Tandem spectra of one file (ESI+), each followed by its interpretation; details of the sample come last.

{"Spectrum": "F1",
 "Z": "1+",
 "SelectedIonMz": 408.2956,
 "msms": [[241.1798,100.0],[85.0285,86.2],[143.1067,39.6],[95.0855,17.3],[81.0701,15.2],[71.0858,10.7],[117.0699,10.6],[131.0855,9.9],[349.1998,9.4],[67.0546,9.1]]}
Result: Small ions: 143.1067 C8H15O2+, 131.0855 C10H11+, 117.0699 C9H9+, 95.0855 C7H11+, 85.0285 C4H5O2+, 81.0701 C6H9+, 71.0858 C5H11+, 67.0546 C5H7+. Formula candidates: C20H42NO7+ (score 0.34, explains 79%). RT = 5.1 min

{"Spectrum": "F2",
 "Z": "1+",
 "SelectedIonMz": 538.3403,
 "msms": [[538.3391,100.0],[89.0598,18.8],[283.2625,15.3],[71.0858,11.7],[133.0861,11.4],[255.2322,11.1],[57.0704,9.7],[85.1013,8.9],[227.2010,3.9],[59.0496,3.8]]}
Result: Small ions: 89.0598 C4H9O2+, 85.1013 C6H13+, 71.0858 C5H11+, 59.0496 C3H7O+, 57.0704 C4H9+. Often a marker: 89.0598 (polyethylene glycol unit); isomers are possible. Formula candidates: C26H52NO8S+ (score 0.27, explains 97%). RT = 7.9 min

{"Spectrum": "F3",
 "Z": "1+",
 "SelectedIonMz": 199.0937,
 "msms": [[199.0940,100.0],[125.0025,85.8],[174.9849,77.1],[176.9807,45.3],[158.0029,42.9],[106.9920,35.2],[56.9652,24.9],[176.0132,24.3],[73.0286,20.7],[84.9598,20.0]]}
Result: Ion formula probably C8H16NaO4+. Some main peaks are unassigned, so the spectrum may be mixed. RT = 3.0 min

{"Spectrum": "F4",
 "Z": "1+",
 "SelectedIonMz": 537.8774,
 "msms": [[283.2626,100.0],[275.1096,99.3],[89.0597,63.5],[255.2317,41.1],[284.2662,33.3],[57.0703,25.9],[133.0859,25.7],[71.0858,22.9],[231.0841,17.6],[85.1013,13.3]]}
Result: Small ions: 89.0597 C4H9O2+, 85.1013 C6H13+, 71.0858 C5H11+, 57.0703 C4H9+. Often a marker: 89.0597 (polyethylene glycol unit); isomers are possible. RT = 8.1 min

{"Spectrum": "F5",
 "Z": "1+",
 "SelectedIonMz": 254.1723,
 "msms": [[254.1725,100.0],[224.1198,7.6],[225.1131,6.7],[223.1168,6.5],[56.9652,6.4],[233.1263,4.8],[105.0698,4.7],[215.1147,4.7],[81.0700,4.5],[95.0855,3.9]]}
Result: Unknown. RT = 3.9 min

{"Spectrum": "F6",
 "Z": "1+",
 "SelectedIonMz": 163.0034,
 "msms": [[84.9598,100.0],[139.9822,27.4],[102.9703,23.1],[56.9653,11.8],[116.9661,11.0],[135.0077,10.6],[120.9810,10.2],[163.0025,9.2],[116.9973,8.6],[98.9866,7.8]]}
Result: Likely inorganic or metal-containing ion. Confidence 0.80. RT = 1.9 min

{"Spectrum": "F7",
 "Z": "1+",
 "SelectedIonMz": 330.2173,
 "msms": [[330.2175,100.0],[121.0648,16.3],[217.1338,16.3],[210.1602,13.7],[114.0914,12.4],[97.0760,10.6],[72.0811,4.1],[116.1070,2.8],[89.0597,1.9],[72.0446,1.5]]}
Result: Formula candidates: C19H28N3O2+ (score 0.80, explains 85%). Top candidate: [M+H]+ of C19H27N3O2. If C19H28N3O2+: fragments: 217.1338 C13H17N2O+, 210.1602 C11H20N3O+, 121.0648 C8H9O+, 116.1070 C6H14NO+, 114.0914 C6H12NO+, 97.0760 C5H9N2+, 72.0811 C4H10N+, 72.0446 C3H6NO+. RT = 2.6 min

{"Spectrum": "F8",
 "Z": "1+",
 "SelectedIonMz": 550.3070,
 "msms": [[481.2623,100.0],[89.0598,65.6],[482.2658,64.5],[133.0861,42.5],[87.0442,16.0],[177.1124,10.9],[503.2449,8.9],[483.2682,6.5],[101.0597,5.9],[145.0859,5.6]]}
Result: Ion formula probably C22H48NO14+. Another ion of the same compound would help confirm this. RT = 2.7 min

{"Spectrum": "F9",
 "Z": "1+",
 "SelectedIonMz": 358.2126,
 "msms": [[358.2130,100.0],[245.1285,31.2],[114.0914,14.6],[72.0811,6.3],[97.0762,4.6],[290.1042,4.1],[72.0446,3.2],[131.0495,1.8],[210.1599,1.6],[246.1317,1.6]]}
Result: Ion formula probably C20H28N3O3+. Another ion of the same compound would help confirm this. Confidence 0.71. RT = 2.8 min.
Peaks: m/z 72.0446 C3H6NO+ | m/z 72.0811 C4H10N+ | m/z 97.0762 C5H9N2+ | m/z 114.0914 C6H12NO+ | m/z 131.0495 C9H7O+ | m/z 210.1599 C11H20N3O+ | m/z 245.1285 C14H17N2O2+ | m/z 358.2130 precursor

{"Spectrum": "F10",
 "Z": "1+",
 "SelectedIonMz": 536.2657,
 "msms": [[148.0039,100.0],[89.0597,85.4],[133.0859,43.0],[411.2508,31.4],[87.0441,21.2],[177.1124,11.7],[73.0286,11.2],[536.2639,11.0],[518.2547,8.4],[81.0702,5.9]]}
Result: Likely formula C26H43NO7S ([M+Na]+, ion C26H43NNaO7S+). Likely class: Steroids and steroid derivatives. This scan alone may not settle the call. Confidence 0.84. RT = 3.8 min.
Peaks: m/z 73.0286 C3H5O2+ | m/z 81.0702 C6H9+ | m/z 87.0441 C4H7O2+ | m/z 411.2508 C24H36NaO4+ | m/z 518.2547 C26H41NNaO6S+ loss of H2O | m/z 536.2639 precursor

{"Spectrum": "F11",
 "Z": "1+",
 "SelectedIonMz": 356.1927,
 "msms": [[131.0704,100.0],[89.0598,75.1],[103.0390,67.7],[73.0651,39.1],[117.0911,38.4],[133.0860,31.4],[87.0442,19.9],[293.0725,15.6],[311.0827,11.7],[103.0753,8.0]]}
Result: Ion formula probably C14H30NO9+. This scan alone may not settle the call. Confidence 0.64. RT = 2.9 min.
Peaks: m/z 73.0651 C4H9O+ | m/z 87.0442 C4H7O2+ | m/z 89.0598 C4H9O2+ | m/z 103.0390 C4H7O3+ | m/z 103.0753 C5H11O2+ | m/z 117.0911 C6H13O2+ | m/z 131.0704 C6H11O3+
Ranked candidates for C14H26O9 [M+NH4]+: O=C(O)CCOCCOCCOCCOCCOCCC(=O)O (18%) | O=COCCOCCOCCOCCOCCOCCOC=O (in silico) (3%) | something else (79%)

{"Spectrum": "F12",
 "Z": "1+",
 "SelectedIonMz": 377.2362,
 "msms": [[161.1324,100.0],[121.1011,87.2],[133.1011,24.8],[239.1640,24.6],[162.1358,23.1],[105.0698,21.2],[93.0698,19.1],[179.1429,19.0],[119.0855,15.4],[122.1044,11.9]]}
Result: Likely formula C18H30O7 ([M+NH4]+, ion C18H34NO7+). What was isolated is the M+1 isotope of that ion. Confidence 0.89. RT = 4.9 min

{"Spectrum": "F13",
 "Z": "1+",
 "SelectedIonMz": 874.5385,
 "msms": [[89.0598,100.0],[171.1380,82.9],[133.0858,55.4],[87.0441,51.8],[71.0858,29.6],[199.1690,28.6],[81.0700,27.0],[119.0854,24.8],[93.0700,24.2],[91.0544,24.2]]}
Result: Small ions: 171.1380 C10H19O2+, 119.0854 C9H11+, 93.0700 C7H9+, 91.0544 C7H7+, 89.0598 C4H9O2+, 87.0441 C4H7O2+, 81.0700 C6H9+, 71.0858 C5H11+. Often a marker: 91.0544 (benzyl or tropylium), 89.0598 (polyethylene glycol unit); isomers are possible. RT = 7.9 min

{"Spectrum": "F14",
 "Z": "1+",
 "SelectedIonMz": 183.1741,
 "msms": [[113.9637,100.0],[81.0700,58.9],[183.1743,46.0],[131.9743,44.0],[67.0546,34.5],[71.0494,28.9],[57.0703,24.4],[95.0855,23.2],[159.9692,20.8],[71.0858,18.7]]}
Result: Composition C12H23O+; not identified further. Confidence 1.00. RT = 5.4 min.
Peaks: m/z 57.0703 C4H9+ | m/z 67.0546 C5H7+ | m/z 71.0494 C4H7O+ | m/z 71.0858 C5H11+ | m/z 81.0700 C6H9+ | m/z 95.0855 C7H11+ loss of C5H12O | m/z 183.1743 precursor

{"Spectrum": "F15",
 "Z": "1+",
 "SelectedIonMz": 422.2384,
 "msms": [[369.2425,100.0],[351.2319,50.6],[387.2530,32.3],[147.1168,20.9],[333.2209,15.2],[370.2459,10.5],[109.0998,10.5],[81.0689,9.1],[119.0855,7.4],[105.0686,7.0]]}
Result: Composition C19H36NO9+; not identified further. This scan alone may not settle the call. Some main peaks are unassigned, so the spectrum may be mixed. RT = 4.6 min

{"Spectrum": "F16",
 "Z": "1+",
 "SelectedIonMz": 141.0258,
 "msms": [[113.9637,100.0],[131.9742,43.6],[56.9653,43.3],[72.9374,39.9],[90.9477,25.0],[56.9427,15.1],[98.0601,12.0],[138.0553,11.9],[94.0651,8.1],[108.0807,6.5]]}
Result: Unknown. RT = 1.2 min

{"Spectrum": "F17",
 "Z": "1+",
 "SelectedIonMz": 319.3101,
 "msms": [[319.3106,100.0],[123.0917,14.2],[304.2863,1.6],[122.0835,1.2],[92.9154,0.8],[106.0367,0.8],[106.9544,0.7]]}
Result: [M]+ of C21H39N2; a weak lead is N,N-dimethyl-1-tetradecylpyridin-1-ium-4-amine, CCCCCCCCCCCCCC[n+]1ccc(N(C)C)cc1 or something close to it. Confidence 0.70. RT = 9.4 min.
Peaks: m/z 123.0917 C7H11N2+ | m/z 304.2863 C20H36N2+• | m/z 319.3106 precursor
Ranked candidates for C21H39N2 [M]+: N,N-dimethyl-1-tetradecylpyridin-1-ium-4-amine, CCCCCCCCCCCCCC[n+]1ccc(N(C)C)cc1 (70%) | something else (30%)

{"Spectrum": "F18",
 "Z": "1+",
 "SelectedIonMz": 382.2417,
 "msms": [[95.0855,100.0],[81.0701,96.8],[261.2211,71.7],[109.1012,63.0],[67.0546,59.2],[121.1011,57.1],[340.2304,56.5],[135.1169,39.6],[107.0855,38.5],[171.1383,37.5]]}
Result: Losses from the precursor: C2H2O to 340.2304. Formula candidates: C21H36NO3S+ (score 0.69, explains 100%). Top candidate: [M+H]+ of C21H35NO3S. If C21H36NO3S+: fragment formulas: 340.2304 C19H34NO2S+, 261.2211 C18H29O+, 171.1383 C10H19O2+, 135.1169 C10H15+, 121.1011 C9H13+, 109.1012 C8H13+, 107.0855 C8H11+, 95.0855 C7H11+, 81.0701 C6H9+, 67.0546 C5H7+. RT = 7.0 min

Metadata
Species: Homo sapiens
MS platform: Q Exactive
Study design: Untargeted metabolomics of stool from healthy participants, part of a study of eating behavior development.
Material: stool
Method: C18 RP-UHPLC, Q Exactive, positive mode
Extract: ethanol-water (9:1)
Clinical group: healthy
Project: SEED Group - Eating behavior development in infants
